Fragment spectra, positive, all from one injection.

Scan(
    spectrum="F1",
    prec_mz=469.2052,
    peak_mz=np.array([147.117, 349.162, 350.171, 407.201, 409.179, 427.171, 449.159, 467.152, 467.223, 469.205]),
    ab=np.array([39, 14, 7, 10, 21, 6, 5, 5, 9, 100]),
    assignment=["C11H15+", "", "", "C20H32NaO7+ loss of CH2O3", "", "", "", "", "", "precursor"]
)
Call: Ion formula probably C21H34NaO10+. This scan alone may not settle the call. Retention time: 4.8 min.

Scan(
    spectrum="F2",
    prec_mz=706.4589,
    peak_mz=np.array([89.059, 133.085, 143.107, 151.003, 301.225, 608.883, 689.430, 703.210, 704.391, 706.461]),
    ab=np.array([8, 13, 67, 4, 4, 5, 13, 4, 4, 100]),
    assignment=["C4H9O2+", "", "C8H15O2+", "", "", "", "C32H65O15+ loss of NH3", "", "", "precursor"]
)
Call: Ion formula probably C32H68NO15+. This scan alone may not settle the call. Retention time: 4.4 min.

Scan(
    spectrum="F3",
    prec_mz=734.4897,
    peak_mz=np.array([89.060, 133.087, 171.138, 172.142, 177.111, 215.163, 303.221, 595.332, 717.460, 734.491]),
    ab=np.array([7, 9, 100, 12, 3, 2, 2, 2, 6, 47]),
    assignment=["C4H9O2+ from *CCOCCO", "", "C10H19O2+ from *CCOC(=O)CCCCCCC", "", "", "", "", "", "C34H69O15+ loss of NH3", "precursor"]
)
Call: [M+NH4]+ of C34H68O15, probably CCCCCCCC(=O)OCCOCCOCCOCCOCCOCCOCCOCCOCCOCCOCCOCCOCCO. Likely class: Fatty Acyls. Retention time: 5.0 min.
Chance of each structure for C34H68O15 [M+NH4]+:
0.74 CCCCCCCC(=O)OCCOCCOCCOCCOCCOCCOCCOCCOCCOCCOCCOCCOCCO
0.04 CCCCC(CC)C(=O)OCCOCCOCCOCCOCCOCCOCCOCCOCCOCCOCCOCCOCCO
0.22 other

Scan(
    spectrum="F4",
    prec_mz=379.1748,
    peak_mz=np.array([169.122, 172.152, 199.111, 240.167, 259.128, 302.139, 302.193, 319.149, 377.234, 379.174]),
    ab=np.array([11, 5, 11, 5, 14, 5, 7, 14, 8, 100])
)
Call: Ion formula probably C18H28NaO7+. This scan alone may not settle the call. Retention time: 4.4 min.

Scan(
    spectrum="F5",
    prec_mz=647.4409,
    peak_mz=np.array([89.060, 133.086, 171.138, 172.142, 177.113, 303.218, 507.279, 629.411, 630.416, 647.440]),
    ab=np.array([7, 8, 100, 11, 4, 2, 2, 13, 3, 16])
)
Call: By mass alone: 171.138 C10H19O2+, 89.060 C4H9O2+. Retention time: 4.9 min.

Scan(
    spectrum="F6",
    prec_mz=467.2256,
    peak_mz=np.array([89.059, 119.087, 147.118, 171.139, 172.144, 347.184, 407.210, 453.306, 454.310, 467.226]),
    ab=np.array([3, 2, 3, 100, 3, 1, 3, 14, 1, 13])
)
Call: Ion formula probably C22H36NaO9+. This scan alone may not settle the call. Retention time: 4.8 min.

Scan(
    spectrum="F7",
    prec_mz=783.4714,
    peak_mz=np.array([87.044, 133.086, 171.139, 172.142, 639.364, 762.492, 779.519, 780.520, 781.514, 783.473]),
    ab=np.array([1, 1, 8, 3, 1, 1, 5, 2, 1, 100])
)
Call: Tentatively CCCCCCCC(=O)OCCOCCOCCOCCOCCOCCOCCOCCOCCOCCOCCOCCOCCOCCO (C36H72O16, [M+Na]+). Retention time: 5.0 min.

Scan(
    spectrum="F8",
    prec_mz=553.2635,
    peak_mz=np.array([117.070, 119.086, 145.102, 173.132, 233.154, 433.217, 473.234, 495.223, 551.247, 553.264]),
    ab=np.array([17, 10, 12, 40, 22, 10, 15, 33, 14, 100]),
    assignment=["C9H9+", "C9H11+", "", "C13H17+", "C15H21O2+", "C22H34NaO7+", "C21H38NaO10+ loss of C5H4O", "", "", "precursor"]
)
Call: Ion formula probably C26H42NaO11+. This scan alone may not settle the call. Retention time: 5.0 min.

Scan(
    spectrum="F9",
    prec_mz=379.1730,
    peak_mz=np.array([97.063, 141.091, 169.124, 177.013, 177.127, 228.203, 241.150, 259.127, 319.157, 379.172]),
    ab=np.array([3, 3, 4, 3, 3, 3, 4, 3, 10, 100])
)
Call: Ion formula probably C18H28NaO7+. This scan alone may not settle the call. Retention time: 4.5 min.

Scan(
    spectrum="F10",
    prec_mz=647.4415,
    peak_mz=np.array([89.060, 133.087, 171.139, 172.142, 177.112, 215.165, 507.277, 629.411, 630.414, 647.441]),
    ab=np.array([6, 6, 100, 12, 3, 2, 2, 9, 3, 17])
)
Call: By mass alone: 171.139 C10H19O2+, 89.060 C4H9O2+. Retention time: 4.9 min.

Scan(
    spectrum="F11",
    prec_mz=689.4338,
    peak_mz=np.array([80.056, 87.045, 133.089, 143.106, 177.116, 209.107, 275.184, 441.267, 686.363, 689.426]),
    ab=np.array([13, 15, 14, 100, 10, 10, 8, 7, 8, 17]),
    assignment=["", "", "", "C8H15O2+", "", "", "C14H27O5+", "C20H41O10+", "", "precursor"]
)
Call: Ion formula probably C32H65O15+. This ion alone may not settle the call. Retention time: 4.4 min.

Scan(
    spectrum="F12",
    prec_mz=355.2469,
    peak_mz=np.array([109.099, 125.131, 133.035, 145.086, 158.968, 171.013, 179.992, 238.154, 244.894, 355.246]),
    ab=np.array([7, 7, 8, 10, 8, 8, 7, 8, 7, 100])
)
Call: Ion formula probably C18H36NaO5+. This ion alone may not settle the call. Retention time: 4.7 min.

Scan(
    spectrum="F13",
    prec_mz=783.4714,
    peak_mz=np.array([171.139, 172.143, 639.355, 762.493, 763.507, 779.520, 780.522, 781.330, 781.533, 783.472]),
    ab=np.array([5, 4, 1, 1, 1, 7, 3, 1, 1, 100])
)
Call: The ion is C36H72NaO16+. This ion alone may not settle the call. Retention time: 5.0 min.

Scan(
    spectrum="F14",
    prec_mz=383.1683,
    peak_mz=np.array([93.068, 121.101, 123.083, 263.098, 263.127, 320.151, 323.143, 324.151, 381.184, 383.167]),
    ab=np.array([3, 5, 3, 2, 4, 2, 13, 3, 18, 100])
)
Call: Ion formula probably C17H28NaO8+. This scan alone may not settle the call. Retention time: 4.5 min.

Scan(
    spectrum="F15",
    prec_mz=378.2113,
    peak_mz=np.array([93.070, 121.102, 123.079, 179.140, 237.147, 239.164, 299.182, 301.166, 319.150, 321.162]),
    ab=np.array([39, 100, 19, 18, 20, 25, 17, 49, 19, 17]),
    assignment=["C7H9+", "C9H13+", "C8H11O+", "", "C14H21O3+", "C14H23O3+", "", "", "", ""]
)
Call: Likely formula C17H28O8 ([M+NH4]+, ion C17H32NO8+). This scan alone may not settle the call. Retention time: 4.6 min.

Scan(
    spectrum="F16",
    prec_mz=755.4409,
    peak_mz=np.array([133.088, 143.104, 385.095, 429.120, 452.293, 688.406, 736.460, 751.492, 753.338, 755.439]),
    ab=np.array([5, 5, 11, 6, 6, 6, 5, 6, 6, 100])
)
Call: Ion formula probably C34H68NaO16+. This ion alone may not settle the call. Retention time: 4.4 min.

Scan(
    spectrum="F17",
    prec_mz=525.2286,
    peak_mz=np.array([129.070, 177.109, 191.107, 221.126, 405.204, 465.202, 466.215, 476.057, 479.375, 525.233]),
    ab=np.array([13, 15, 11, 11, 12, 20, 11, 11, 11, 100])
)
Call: Ion formula probably C24H38NaO11+. This scan alone may not settle the call. Retention time: 4.8 min.

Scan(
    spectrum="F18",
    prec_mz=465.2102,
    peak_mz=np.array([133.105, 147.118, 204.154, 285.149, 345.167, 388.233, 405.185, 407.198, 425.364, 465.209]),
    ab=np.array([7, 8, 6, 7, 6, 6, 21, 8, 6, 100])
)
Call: Ion formula probably C22H34NaO9+. This scan alone may not settle the call. Retention time: 4.7 min.

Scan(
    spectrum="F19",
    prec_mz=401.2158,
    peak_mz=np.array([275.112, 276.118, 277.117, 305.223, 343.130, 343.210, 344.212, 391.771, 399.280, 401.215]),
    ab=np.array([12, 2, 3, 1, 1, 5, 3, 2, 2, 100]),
    assignment=["C12H19O7+", "", "", "", "", "", "", "", "", "precursor"]
)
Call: Likely formula C18H34O8 ([M+Na]+, ion C18H34NaO8+). This scan alone may not settle the call. Retention time: 4.9 min.
Chance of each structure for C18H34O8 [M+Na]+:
0.39 CCCCCCCC(=O)OCCOCCOCCOCCOCC(=O)O
0.21 CCCCC(CC)C(=O)OCCOCCOCCOCCOCC(=O)O
0.40 other

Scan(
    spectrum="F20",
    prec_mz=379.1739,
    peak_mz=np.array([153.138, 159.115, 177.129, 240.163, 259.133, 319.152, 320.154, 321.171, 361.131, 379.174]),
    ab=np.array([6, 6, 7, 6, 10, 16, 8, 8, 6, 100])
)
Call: Ion formula probably C18H28NaO7+. This scan alone may not settle the call. Retention time: 4.5 min.

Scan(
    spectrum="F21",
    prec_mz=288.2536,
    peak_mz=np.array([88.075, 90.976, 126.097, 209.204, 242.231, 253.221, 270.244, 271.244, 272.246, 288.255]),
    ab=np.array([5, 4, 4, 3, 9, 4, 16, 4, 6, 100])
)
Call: Likely formula C16H33NO3 ([M+H]+, ion C16H34NO3+). Retention time: 4.7 min.

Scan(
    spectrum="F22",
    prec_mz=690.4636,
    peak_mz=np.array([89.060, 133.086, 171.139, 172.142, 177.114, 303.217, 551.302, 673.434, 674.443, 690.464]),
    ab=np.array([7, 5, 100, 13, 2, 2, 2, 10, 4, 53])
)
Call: Ion formula probably C32H68NO14+. This scan alone may not settle the call. Retention time: 5.0 min.

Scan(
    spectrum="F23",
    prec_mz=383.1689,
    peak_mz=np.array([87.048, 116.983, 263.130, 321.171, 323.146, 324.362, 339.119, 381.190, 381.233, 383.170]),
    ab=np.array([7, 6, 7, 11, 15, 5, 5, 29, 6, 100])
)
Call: Losses from the precursor: C2H4O2 to 323.146. Retention time: 4.5 min.

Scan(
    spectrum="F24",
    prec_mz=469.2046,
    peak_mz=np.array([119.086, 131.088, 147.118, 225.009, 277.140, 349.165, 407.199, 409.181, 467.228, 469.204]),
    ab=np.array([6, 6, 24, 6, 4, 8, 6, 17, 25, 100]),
    assignment=["", "", "C8H16FO+", "", "C17H19F2O+", "", "", "C23H23F2N4O+ loss of C2H4O2", "", "precursor"]
)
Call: Ion formula probably C25H27F2N4O3+. Retention time: 4.8 min.
Chance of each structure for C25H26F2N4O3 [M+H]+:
0.29 COCCn1c(=O)c2c(ncn2Cc2ccc(C(C)(C)C)cc2)n(-c2ccc(F)cc2F)c1=O
0.71 other

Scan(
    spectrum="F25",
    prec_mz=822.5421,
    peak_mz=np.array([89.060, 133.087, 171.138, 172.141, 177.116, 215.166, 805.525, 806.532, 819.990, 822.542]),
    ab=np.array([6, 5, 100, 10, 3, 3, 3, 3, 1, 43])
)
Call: By mass alone: 171.138 C10H19O2+, 89.060 C4H9O2+. Retention time: 5.0 min.

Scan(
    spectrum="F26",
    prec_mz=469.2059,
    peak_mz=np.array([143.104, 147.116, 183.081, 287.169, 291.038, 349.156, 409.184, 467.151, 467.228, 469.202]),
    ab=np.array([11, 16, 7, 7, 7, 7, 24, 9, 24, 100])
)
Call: Ion formula probably C21H34NaO10+. This scan alone may not settle the call. Retention time: 4.8 min.

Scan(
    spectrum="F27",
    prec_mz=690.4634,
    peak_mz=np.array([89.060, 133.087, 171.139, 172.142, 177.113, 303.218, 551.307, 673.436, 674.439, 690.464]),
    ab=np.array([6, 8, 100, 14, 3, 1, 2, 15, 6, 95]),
    assignment=["C4H9O2+ from *CCOCCO", "", "C10H19O2+ from *CCOC(=O)CCCCCCC", "", "", "", "", "C32H65O14+ loss of NH3", "", "precursor"]
)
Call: [M+NH4]+ of C32H64O14, probably CCCCCCCC(=O)OCCOCCOCCOCCOCCOCCOCCOCCOCCOCCOCCOCCO. Likely class: Fatty Acyls. Retention time: 5.0 min.
Chance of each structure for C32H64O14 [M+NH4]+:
0.78 CCCCCCCC(=O)OCCOCCOCCOCCOCCOCCOCCOCCOCCOCCOCCOCCO
0.22 other

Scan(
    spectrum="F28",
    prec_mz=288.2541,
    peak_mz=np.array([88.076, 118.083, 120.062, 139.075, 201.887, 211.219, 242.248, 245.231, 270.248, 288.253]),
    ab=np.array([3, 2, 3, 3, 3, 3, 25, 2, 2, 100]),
    assignment=["C4H10NO+", "", "", "C8H11O2+", "", "", "C15H32NO+ loss of CH2O2", "", "", "precursor"]
)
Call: Likely formula C16H33NO3 ([M+H]+, ion C16H34NO3+). Likely class: Carboxylic acids and derivatives. Retention time: 4.7 min.

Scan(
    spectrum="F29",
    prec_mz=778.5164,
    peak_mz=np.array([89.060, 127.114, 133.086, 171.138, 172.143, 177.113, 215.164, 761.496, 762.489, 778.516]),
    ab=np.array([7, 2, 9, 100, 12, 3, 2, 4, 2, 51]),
    assignment=["C4H9O2+ from *CCOCCO", "", "", "C10H19O2+ from *CCOC(=O)CCCCCCC", "", "", "", "", "", "precursor"]
)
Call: [M+NH4]+ of C36H72O16, probably CCCCCCCC(=O)OCCOCCOCCOCCOCCOCCOCCOCCOCCOCCOCCOCCOCCOCCO. Likely class: Fatty Acyls. Retention time: 5.0 min.
Chance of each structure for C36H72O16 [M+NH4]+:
0.72 CCCCCCCC(=O)OCCOCCOCCOCCOCCOCCOCCOCCOCCOCCOCCOCCOCCOCCO
0.04 CCCCC(CC)C(=O)OCCOCCOCCOCCOCCOCCOCCOCCOCCOCCOCCOCCOCCOCCO
0.24 other

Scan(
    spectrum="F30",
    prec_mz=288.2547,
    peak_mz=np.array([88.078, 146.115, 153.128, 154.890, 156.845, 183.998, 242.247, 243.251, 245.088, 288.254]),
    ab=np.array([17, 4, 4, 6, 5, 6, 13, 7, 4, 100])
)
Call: The ion is C16H34NO3+. This scan alone may not settle the call. Retention time: 4.7 min.

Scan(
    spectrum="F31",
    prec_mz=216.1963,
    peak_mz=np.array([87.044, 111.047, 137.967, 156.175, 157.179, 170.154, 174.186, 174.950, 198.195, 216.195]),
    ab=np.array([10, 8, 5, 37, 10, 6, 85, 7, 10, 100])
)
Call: The ion is C12H26NO2+. This scan alone may not settle the call. Retention time: 4.4 min.

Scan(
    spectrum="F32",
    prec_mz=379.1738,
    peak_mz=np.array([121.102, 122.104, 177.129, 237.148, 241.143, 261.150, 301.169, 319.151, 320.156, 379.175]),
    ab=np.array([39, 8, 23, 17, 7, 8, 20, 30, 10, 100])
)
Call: Losses from the precursor: C2H4O2 to 319.151. By mass alone: 121.102 C9H13+. Retention time: 4.5 min.

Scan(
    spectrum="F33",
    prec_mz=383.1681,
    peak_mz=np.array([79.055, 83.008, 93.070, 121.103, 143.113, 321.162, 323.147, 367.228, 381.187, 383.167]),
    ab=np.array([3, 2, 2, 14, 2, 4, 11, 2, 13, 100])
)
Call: Ion formula probably C17H28NaO8+. This scan alone may not settle the call. Retention time: 4.5 min.

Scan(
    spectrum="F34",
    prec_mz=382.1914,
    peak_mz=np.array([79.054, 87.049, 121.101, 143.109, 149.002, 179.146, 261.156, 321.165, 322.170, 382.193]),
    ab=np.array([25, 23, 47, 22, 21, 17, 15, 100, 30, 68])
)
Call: By mass alone: 121.101 C9H13+, 79.054 C6H7+. Retention time: 4.6 min.

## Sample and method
Source: Homo sapiens
Acquired on: maXis
Study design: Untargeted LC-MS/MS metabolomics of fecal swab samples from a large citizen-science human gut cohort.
Material: feces
Extract: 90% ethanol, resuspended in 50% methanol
Study: AmericanGut3K dataset
